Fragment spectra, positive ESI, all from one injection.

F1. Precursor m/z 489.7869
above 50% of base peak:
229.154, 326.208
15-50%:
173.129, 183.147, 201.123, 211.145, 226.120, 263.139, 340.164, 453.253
Unassigned. Observed at 3.3 min.

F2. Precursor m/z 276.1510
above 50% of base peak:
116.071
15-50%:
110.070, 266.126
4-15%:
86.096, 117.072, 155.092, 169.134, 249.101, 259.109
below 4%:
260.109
Low-mass fragments fit 116.071 C5H10NO2+, 86.096 C5H12N+. Observed at 1.9 min.

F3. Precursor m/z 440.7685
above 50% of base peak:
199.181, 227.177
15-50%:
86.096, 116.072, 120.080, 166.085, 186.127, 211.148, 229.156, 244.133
Low-mass fragments fit 116.072 C5H10NO2+, 86.096 C5H12N+. Observed at 3.4 min.

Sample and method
Sample origin: Staphylococcus capitis
Acquired on: maXis
Preparation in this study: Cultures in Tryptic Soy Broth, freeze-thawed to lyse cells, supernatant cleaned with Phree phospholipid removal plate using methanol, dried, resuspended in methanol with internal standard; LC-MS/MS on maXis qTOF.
Sample: setting: healthy human skin isolate; medium: Tryptic Soy Broth; extract: methanol; material: bacterial culture supernatant extract
Project: Staphylococcus healthy skin isolates
